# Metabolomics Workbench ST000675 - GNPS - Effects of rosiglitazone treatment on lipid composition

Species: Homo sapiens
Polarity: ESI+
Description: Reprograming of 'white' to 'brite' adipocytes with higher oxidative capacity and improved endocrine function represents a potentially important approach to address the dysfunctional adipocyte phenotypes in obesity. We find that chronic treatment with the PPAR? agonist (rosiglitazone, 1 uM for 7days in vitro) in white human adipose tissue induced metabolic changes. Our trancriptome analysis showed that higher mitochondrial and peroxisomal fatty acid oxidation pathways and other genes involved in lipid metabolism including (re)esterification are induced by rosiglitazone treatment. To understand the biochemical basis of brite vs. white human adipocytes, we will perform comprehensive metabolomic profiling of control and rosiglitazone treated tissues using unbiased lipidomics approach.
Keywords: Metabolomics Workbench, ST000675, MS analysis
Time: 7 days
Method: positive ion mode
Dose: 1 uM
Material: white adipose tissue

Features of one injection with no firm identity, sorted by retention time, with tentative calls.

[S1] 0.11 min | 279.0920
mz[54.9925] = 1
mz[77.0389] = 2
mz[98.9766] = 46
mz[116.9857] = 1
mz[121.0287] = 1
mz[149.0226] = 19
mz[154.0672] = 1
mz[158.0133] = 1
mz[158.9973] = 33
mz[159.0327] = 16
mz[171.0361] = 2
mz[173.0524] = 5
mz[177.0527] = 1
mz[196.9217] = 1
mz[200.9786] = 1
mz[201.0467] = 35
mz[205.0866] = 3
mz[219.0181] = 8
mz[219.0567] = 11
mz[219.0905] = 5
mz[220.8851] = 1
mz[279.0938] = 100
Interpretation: Composition C18H16OP+; not identified further.

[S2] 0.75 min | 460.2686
mz[91.0556] = 1
mz[107.0870] = 3
mz[111.0453] = 1
mz[119.0867] = 62 (C9H11+)
mz[129.0563] = 2
mz[133.0660] = 2
mz[135.0816] = 23 (C9H11O+)
mz[147.0658] = 2
mz[263.1317] = 1
mz[281.1371] = 13 (C15H21O5+)
mz[295.1176] = 2
mz[397.2011] = 2
mz[415.2110] = 100 (C24H31O6+)
mz[443.2075] = 2
mz[460.2681] = 91 (C26H38NO6+ (precursor))
Interpretation: Best ion formula, uncertain: C26H38NO6+. Estimated probability 0.59.

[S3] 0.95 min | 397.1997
mz[91.0546] = 4 (C7H7+)
mz[107.0879] = 5
mz[111.0458] = 8
mz[119.0854] = 54 (C9H11+)
mz[129.0558] = 3 (C6H9O3+)
mz[135.0798] = 3 (C9H11O+)
mz[171.1214] = 3
mz[187.1182] = 4
mz[199.1113] = 1
mz[263.1262] = 43 (C15H19O4+)
mz[337.2027] = 7
mz[337.2212] = 3
mz[397.1985] = 100 (C24H29O5+ (precursor))
Interpretation: Composition C24H29O5+; not identified further. Estimated probability 0.94.
Chance of each structure for C24H30O6 [M+H-H2O]+: 21% Dimethyldibenzylidene sorbitol, Cc1ccc(C2OC3COC(c4ccc(C)c(C)c4)OC3C(C(O)CO)O2)cc1C; 4% Cc1ccc(C)c(C2OC3COC(c4cc(C)ccc4C)OC3C(C(O)CO)O2)c1; 75% none of these

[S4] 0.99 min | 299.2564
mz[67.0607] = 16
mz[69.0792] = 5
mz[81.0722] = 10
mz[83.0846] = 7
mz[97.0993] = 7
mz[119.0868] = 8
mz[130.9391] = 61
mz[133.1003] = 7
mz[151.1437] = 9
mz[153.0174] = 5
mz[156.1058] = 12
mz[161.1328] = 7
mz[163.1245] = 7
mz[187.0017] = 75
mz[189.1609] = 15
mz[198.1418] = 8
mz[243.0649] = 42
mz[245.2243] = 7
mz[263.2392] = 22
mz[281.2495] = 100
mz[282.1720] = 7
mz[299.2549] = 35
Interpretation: Composition C18H35O3+; not identified further. A better scan would help confirm this.

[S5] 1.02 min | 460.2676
mz[91.0563] = 1
mz[107.0901] = 1
mz[117.0776] = 1
mz[119.0866] = 34 (C9H11+)
mz[129.0544] = 2
mz[133.0656] = 2
mz[135.0811] = 11 (C9H11O+)
mz[145.1037] = 1
mz[147.0641] = 1
mz[159.1144] = 1
mz[187.1125] = 2
mz[281.1364] = 8
mz[295.1105] = 1
mz[295.1203] = 2
mz[309.1689] = 1
mz[397.1934] = 1
mz[415.2125] = 61 (C24H31O6+)
mz[425.2301] = 2
mz[460.2674] = 100 (C26H38NO6+ (precursor))
Interpretation: Best ion formula, uncertain: C26H38NO6+. Estimated probability 0.59.

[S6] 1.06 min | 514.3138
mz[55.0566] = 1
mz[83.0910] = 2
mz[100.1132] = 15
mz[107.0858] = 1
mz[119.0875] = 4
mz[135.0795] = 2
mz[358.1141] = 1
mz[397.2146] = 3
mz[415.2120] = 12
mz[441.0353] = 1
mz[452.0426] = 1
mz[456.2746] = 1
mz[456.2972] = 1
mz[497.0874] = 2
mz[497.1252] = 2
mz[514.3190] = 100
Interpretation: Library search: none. No formula scored well. Fragments with one fitting formula: 107.0858 C8H11+, 100.1132 C6H14N+.

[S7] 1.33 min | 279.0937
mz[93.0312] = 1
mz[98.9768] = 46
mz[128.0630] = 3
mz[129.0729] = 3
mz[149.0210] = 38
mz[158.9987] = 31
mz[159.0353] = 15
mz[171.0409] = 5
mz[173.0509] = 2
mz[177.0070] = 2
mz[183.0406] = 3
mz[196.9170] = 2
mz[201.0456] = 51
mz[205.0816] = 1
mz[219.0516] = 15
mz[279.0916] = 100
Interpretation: Triphenylphosphine oxide, O=P(c1ccccc1)(c1ccccc1)c1ccccc1 or a close isomer (C18H15OP, [M+H]+).

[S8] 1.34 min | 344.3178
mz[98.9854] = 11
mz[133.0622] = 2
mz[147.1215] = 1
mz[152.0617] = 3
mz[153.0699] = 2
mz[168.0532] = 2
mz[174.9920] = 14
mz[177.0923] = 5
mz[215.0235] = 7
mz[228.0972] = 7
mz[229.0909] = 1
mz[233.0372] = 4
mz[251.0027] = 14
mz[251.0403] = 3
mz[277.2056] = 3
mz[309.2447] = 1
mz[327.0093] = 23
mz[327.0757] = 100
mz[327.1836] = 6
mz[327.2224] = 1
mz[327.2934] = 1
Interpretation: Best ion formula, uncertain: C20H42NO3+. Much of the strong signal is not assigned to this ion.

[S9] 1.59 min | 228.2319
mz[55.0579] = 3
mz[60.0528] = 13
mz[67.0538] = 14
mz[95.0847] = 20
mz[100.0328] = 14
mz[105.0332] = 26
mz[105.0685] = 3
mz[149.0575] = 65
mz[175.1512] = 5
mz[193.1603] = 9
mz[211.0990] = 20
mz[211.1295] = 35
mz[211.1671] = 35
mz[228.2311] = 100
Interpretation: Best ion formula, uncertain: C14H30NO+. The call may need more than this one scan.

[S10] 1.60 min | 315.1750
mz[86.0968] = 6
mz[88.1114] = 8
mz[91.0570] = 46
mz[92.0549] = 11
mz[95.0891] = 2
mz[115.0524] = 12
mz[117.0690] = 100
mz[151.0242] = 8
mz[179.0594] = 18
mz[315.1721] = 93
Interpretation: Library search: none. No formula scored well. Fragments with one fitting formula: 88.1114 C5H14N+, 86.0968 C5H12N+.

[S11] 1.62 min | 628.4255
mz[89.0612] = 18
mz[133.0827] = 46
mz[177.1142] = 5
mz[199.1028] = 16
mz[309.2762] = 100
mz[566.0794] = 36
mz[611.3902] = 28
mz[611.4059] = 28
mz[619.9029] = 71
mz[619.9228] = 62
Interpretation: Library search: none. No formula scored well. Neutral losses: NH3 to 611.4059. Fragments with one fitting formula: 89.0612 C4H9O2+. Often a marker: 89.0612 (polyethylene glycol unit); isomers are possible.

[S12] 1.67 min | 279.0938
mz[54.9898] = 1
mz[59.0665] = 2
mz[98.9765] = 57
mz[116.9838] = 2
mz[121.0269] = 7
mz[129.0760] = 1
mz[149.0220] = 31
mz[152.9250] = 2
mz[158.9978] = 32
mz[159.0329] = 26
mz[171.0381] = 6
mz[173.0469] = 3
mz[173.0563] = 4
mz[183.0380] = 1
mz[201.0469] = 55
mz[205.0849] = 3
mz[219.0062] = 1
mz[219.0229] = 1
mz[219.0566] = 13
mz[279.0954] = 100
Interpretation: Composition C18H16OP+; not identified further. Much of the strong signal is not assigned to this ion.

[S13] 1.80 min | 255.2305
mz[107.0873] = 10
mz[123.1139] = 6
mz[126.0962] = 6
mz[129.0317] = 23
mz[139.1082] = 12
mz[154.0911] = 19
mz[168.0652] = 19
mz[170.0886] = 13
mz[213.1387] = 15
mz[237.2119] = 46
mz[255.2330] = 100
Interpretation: Best ion formula, uncertain: C16H31O2+.

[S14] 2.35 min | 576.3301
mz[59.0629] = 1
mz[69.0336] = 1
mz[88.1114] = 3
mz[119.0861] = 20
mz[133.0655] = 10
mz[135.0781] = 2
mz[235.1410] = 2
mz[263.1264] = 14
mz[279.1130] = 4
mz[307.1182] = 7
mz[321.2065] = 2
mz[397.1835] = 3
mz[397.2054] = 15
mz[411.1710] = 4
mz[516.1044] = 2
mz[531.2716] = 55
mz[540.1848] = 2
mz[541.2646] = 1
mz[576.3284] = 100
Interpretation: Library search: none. Tentative formulas, best first: C35H46NO6+, score 0.21. Fragments with one fitting formula: 119.0861 C9H11+, 88.1114 C5H14N+.

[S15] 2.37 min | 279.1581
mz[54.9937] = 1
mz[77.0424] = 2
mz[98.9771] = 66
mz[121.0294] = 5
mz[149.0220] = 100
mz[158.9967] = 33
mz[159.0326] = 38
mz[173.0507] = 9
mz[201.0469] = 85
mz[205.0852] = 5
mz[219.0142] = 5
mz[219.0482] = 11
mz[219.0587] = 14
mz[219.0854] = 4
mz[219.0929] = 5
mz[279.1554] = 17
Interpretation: Reads as calcium adduct ion (CaC10H27N2O4+). Estimated probability 0.73.

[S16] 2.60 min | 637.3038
mz[239.0463] = 1
mz[337.0234] = 6
mz[393.0865] = 5 (C15H23O8P2+)
mz[469.1182] = 3 (C21H27O8P2+)
mz[525.1796] = 18 (C25H35O8P2+)
mz[581.2419] = 57 (C29H43O8P2+)
mz[637.3037] = 100 (C33H51O8P2+ (precursor))
Interpretation: Best ion formula, uncertain: C33H51O8P2+. Another ion of the same compound would help confirm this. Estimated probability 0.68.

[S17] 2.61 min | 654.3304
mz[337.0237] = 3
mz[393.0858] = 4
mz[469.1169] = 2
mz[525.1793] = 12 (C25H35O8P2+)
mz[581.2415] = 41 (C29H43O8P2+)
mz[637.3033] = 100 (C33H51O8P2+)
mz[654.3309] = 18 (C33H54NO8P2+ (precursor))
Interpretation: Best ion formula, uncertain: C33H54NO8P2+. Estimated probability 0.51.
Chance of each structure for C33H50O8P2 [M+NH4]+: 38% CC(C)(C)c1ccc(OP2(=O)OCC3(CO2)COP(=O)(Oc2ccc(C(C)(C)C)cc2C(C)(C)C)OC3)c(C(C)(C)C)c1; 62% none of these

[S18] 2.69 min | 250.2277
mz[66.0360] = 1
mz[84.0820] = 1
mz[84.0904] = 2
mz[87.0448] = 2
mz[124.0878] = 29 (C6H10N3+)
mz[164.1182] = 4 (C9H14N3+)
mz[166.1327] = 48
mz[167.1553] = 4 (C10H19N2+)
mz[208.1446] = 3
mz[208.1797] = 52 (C12H22N3+)
mz[250.2290] = 100 (C15H28N3+ (precursor))
Interpretation: C15H28N3+; most likely C15H27N3 as [M+H]+. No structure assigned. Estimated probability 0.87.

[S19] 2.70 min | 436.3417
mz[57.0734] = 3
mz[71.0872] = 1
mz[88.1153] = 1
mz[113.1319] = 1
mz[121.0267] = 3
mz[149.0236] = 61 (C8H5O3+)
mz[167.0314] = 7
mz[180.1035] = 4 (C10H14NO2+)
mz[181.0221] = 12
mz[279.1535] = 7
mz[279.1674] = 1
mz[307.1101] = 10
mz[363.1682] = 1
mz[363.1837] = 10
mz[391.2819] = 64 (C24H39O4+)
mz[401.3445] = 2
mz[419.2536] = 59
mz[419.3140] = 9 (C26H43O4+)
mz[436.3430] = 100 (C26H46NO4+ (precursor))
Interpretation: Composition C26H46NO4+; not identified further. Class: Benzene and substituted derivatives. A better scan would help confirm this. Estimated probability 0.93.

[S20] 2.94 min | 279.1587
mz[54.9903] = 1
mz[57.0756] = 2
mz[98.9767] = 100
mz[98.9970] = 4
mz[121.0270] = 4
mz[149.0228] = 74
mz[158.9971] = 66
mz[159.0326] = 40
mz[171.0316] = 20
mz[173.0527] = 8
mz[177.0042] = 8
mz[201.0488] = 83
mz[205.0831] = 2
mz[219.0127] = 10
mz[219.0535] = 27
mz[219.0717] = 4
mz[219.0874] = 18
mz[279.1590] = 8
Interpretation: Reads as calcium adduct ion (CaC10H27N2O4+). Estimated probability 0.73.

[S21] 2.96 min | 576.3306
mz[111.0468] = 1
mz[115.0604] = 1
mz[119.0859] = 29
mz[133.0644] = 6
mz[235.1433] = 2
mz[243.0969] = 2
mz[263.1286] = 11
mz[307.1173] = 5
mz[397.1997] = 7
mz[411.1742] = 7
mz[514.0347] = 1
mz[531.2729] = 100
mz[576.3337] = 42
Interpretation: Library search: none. No formula scored well. Neutral losses: C2H7N to 531.2729. Fragments with one fitting formula: 119.0859 C9H11+.

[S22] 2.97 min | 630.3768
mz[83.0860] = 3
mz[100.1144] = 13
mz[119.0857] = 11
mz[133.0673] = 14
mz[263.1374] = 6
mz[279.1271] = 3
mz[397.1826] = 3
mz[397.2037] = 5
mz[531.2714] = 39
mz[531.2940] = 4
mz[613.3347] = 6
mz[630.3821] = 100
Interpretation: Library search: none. No formula scored well. Fragments with one fitting formula: 119.0857 C9H11+, 83.0860 C6H11+.
